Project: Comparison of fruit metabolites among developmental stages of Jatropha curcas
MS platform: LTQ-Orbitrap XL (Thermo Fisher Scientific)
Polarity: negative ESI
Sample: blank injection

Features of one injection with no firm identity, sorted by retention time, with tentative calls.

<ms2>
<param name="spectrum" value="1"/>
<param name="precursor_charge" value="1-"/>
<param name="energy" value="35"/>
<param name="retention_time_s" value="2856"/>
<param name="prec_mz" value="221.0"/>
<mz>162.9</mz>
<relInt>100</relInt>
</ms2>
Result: Best ion formula, uncertain: C8H5Cl2O3-. What was isolated is the M+2 isotope of that ion.

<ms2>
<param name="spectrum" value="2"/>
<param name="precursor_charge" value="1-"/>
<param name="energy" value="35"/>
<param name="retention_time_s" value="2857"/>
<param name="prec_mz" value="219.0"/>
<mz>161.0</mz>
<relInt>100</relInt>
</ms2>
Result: Best ion formula, uncertain: C8H5Cl2O3-.

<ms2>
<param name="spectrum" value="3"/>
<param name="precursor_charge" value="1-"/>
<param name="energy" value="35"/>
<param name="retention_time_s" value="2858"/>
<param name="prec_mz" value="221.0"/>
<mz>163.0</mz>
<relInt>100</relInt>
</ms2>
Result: Ion formula C8H5Cl2O3-; adduct and structure open. What was isolated is the M+2 isotope of that ion.

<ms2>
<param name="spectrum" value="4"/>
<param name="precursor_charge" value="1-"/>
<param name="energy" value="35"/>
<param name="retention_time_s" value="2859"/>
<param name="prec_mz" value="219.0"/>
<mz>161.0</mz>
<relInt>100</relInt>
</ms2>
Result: Best ion formula, uncertain: C8H5Cl2O3-. A better scan would help confirm this.

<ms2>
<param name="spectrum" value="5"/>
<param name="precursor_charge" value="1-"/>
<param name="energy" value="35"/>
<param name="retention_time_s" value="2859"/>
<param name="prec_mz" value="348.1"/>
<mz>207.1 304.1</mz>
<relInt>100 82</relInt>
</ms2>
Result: [M-H]- of C16H19N3O4S; a weak lead is Ampicillin, CC1(C)SC2C(NC(=O)C(N)c3ccccc3)C(=O)N2C1C(=O)O or something close to it. A better scan would help confirm this. (p = 0.54).
Ranked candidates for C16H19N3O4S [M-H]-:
Ampicillin, CC1(C)SC2C(NC(=O)C(N)c3ccccc3)C(=O)N2C1C(=O)O, p=0.54
Penicillin T, CC1(C)SC2C(NC(=O)Cc3ccc(N)cc3)C(=O)N2C1C(=O)O, p=0.04
not listed, p=0.42

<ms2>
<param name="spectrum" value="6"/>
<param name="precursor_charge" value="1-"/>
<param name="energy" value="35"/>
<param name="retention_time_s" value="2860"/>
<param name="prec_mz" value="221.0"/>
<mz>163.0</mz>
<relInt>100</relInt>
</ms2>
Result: Best ion formula, uncertain: C8H5Cl2O3-. What was isolated is the M+2 isotope of that ion.

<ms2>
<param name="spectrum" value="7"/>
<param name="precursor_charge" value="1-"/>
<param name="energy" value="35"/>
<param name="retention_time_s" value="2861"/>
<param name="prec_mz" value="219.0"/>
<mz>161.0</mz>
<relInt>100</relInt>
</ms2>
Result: Best ion formula, uncertain: C8H5Cl2O3-.

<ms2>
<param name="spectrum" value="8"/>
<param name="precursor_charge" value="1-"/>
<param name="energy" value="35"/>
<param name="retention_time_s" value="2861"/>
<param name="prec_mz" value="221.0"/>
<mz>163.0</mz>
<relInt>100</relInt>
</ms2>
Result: Best ion formula, uncertain: C8H5Cl2O3-. What was isolated is the M+2 isotope of that ion.

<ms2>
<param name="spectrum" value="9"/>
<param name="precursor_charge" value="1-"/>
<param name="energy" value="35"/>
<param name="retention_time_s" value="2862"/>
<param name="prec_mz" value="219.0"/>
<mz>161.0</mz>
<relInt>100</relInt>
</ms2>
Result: Ion formula C8H5Cl2O3-; adduct and structure open.

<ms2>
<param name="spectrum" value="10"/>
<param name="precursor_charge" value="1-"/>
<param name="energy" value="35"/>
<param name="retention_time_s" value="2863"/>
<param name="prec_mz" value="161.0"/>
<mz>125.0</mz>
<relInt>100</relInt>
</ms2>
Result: Best ion formula, uncertain: C6H3Cl2O-. May be an in-source fragment.

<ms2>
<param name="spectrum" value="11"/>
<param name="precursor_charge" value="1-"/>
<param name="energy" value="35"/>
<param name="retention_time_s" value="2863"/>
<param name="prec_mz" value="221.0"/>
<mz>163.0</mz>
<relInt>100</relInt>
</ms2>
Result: Ion formula C8H5Cl2O3-; adduct and structure open. What was isolated is the M+2 isotope of that ion.

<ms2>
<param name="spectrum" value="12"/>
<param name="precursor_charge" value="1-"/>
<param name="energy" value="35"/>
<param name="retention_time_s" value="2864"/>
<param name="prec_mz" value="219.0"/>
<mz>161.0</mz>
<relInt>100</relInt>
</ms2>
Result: Best ion formula, uncertain: C8H5Cl2O3-.

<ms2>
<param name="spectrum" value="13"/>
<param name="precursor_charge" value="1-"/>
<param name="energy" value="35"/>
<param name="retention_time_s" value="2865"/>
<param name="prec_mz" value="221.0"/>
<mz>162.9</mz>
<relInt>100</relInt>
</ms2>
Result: Ion formula C8H5Cl2O3-; adduct and structure open. What was isolated is the M+2 isotope of that ion.

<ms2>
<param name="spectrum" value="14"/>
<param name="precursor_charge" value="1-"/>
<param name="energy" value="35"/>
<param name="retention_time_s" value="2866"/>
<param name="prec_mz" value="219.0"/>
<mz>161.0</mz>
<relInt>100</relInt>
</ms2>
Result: Ion formula C8H5Cl2O3-; adduct and structure open.

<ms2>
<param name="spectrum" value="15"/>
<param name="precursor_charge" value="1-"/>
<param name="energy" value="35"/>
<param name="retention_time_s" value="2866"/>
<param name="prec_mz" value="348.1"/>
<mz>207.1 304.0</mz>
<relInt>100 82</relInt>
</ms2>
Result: Best ion formula, uncertain: C16H18N3O4S-. A better scan would help confirm this.

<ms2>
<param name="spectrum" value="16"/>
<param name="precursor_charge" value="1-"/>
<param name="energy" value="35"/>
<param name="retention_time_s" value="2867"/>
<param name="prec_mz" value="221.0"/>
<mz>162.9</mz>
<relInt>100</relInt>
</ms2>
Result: Ion formula C8H5Cl2O3-; adduct and structure open. What was isolated is the M+2 isotope of that ion.

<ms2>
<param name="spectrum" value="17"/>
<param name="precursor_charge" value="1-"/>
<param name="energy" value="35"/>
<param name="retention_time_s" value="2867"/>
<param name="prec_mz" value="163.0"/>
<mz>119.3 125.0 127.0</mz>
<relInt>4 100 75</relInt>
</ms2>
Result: Likely inorganic or metal-containing ion. A better scan would help confirm this. (p = 0.78)

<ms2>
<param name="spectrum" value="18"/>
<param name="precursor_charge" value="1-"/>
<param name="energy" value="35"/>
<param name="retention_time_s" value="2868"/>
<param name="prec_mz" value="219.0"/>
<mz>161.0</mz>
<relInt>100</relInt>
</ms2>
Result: Best ion formula, uncertain: C8H5Cl2O3-.

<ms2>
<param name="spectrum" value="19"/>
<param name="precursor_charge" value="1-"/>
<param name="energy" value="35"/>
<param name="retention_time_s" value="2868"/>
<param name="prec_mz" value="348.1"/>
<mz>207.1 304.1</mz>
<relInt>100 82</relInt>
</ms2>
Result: Best ion formula, uncertain: C16H18N3O4S-. A better scan would help confirm this.
